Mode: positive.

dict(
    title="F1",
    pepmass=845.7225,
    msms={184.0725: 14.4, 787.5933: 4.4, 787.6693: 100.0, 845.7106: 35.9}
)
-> Likely the lipid HexCer 42:1;O3 (C48H93NO9, [M+NH4]+). This scan alone may not settle the call. tR 7.8 min.
Peak formulas, by exact mass: 845.7106 = precursor; 787.6693 = C46H91O9+; 184.0725 = C9H12O4+•

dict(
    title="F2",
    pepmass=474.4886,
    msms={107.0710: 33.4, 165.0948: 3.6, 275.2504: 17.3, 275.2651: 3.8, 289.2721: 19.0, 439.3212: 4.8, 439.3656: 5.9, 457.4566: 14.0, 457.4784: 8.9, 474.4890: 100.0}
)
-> Best ion formula, uncertain: C29H64NO3+. This scan alone may not settle the call. tR 7.9 min.

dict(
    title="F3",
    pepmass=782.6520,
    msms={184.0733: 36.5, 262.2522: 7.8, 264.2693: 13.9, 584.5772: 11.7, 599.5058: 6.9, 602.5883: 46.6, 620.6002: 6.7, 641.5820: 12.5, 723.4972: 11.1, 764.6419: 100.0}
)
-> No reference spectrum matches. Formula: undetermined. Neutral losses: H2O to 764.6419, C6H12O6 to 602.5883. tR 7.5 min.

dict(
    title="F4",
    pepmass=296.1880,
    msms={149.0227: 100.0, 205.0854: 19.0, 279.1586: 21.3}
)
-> Likely Dibutyl phthalate, CCCCOC(=O)c1ccccc1C(=O)OCCCC or a close isomer (C16H22O4, [M+NH4]+). Class: Benzene and substituted derivatives. tR 7.9 min.
Possible structures for C16H22O4 [M+NH4]+ (probability): Dibutyl phthalate, CCCCOC(=O)c1ccccc1C(=O)OCCCC (0.45); Diisobutyl phthalate, CC(C)COC(=O)c1ccccc1C(=O)OCC(C)C (0.03); other (0.52)
Peak formulas, by exact mass: 279.1586 = C16H23O4+; 149.0227 = C8H5O3+

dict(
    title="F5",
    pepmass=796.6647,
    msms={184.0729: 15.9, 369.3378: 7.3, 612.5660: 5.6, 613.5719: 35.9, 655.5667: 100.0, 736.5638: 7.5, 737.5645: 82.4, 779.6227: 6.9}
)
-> Best ion formula, uncertain: C47H90NO8+. This scan alone may not settle the call. tR 7.5 min.

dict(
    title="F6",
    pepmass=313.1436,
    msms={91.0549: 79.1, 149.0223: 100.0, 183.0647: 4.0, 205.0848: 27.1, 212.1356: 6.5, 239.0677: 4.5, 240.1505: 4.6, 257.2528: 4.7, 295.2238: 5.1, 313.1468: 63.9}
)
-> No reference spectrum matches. Candidate ion formulas, none certain: C19H21O4+ (57% of fragment height). Top candidate: [M+H]+ of C19H20O4. Under C19H21O4+: main product ions: 205.0848 C12H13O3+, 149.0223 C8H5O3+, 91.0549 C7H7+. tR 7.6 min.

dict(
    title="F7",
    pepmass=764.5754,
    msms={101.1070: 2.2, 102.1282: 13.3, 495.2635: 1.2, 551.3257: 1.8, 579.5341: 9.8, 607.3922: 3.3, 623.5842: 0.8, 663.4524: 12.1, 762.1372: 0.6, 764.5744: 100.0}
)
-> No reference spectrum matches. Formula: undetermined. Small ions: 102.1282 C6H16N+, 101.1070 C5H13N2+. tR 7.7 min.

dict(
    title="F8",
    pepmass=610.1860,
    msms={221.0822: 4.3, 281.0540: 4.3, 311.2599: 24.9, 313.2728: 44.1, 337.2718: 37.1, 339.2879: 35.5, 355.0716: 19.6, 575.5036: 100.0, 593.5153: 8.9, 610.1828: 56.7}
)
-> Likely siloxane background ion. This scan alone may not settle the call. tR 7.6 min.

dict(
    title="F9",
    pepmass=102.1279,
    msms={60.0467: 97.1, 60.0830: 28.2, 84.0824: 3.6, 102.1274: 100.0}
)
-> Best ion formula, uncertain: C6H16N+. tR 7.6 min.

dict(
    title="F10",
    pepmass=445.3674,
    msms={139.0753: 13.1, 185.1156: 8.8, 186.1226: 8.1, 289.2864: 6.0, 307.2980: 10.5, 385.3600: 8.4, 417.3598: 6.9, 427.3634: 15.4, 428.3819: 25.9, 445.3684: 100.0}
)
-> Best ion formula, uncertain: C29H49O3+. This scan alone may not settle the call. tR 7.9 min.

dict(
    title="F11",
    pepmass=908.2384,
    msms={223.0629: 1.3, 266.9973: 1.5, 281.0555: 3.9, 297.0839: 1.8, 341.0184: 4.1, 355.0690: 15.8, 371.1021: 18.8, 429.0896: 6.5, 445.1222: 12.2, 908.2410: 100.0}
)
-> Likely siloxane background ion. tR 7.9 min.

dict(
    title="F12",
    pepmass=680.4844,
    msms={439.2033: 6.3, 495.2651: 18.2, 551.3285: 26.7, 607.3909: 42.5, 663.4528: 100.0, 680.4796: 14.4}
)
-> [M+NH4]+ of C42H63O4P; best candidate, uncertain: Tris(2,4-di-tert-butylphenyl)phosphate, CC(C)(C)c1ccc(OP(=O)(Oc2ccc(C(C)(C)C)cc2C(C)(C)C)Oc2ccc(C(C)(C)C)cc2C(C)(C)C)c(C(C)(C)C)c1. Class: Organic phosphoric acids and derivatives. tR 7.6 min.
Possible structures for C42H63O4P [M+NH4]+ (probability): Tris(2,4-di-tert-butylphenyl)phosphate, CC(C)(C)c1ccc(OP(=O)(Oc2ccc(C(C)(C)C)cc2C(C)(C)C)Oc2ccc(C(C)(C)C)cc2C(C)(C)C)c(C(C)(C)C)c1 (0.61); tris(3,5-ditert-butylphenyl) phosphate, CC(C)(C)c1cc(OP(=O)(Oc2cc(C(C)(C)C)cc(C(C)(C)C)c2)Oc2cc(C(C)(C)C)cc(C(C)(C)C)c2)cc(C(C)(C)C)c1 (0.04); other (0.35)
Peak formulas, by exact mass: 680.4796 = precursor; 663.4528 = C42H64O4P+; 607.3909 = C38H56O4P+; 551.3285 = C34H48O4P+; 495.2651 = C30H40O4P+; 439.2033 = C26H32O4P+

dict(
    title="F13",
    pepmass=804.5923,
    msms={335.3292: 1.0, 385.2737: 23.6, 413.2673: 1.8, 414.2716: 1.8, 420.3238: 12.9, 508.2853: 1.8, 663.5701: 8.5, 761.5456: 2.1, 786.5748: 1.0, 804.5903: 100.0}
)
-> Likely the lipid PE O-42:7 (C47H82NO7P, [M+H]+). tR 7.8 min.
Peak formulas, by exact mass: 804.5903 = precursor; 786.5748 = C47H81NO6P+; 761.5456 = C45H78O7P+; 663.5701 = C45H75O3+; 385.2737 = C25H37O3+; 335.3292 = C23H43O+

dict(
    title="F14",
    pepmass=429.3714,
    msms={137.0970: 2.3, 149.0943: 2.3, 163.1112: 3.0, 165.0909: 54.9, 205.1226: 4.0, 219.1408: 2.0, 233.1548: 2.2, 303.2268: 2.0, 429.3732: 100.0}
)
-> Likely formula C29H48O2 ([M+H]+, ion C29H49O2+). Class: Prenol lipids. tR 7.5 min.
Possible structures for C29H48O2 [M+H]+ (probability): Cc1c(C)c2c(c(C)c1O)CCC(C)(C=CCC(C)CCCC(C)CCCC(C)C)O2 (0.19); Cc1c(C)c2c(c(C)c1O)CCC(C)(CCCC(C)CCCC(C)CCC1CC1C)O2 (0.05); C=C(C)C(CCC(C)CCCC(C)C)CCC1(C)CCc2c(C)c(O)c(C)c(C)c2O1 (0.04); CCCCCCCCCCCCCC=CCC1(C)CCc2c(C)c(O)c(C)c(C)c2O1 (0.03); other (0.69)
Peak formulas, by exact mass: 429.3732 = precursor; 205.1226 = C13H17O2+; 165.0909 = C10H13O2+; 163.1112 = C11H15O+; 137.0970 = C9H13O+

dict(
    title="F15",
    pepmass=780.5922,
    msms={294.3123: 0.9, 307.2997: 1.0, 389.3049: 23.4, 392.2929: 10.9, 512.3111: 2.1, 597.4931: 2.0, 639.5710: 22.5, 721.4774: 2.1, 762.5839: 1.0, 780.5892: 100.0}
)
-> A weak lead: PE O-40:5, C45H82NO7P, [M+H]+. tR 7.7 min.
Peak formulas, by exact mass: 780.5892 = precursor; 639.5710 = C43H75O3+; 512.3111 = C27H47NO6P+; 389.3049 = C25H41O3+; 307.2997 = C21H39O+

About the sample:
Run type: pooled QC
Project: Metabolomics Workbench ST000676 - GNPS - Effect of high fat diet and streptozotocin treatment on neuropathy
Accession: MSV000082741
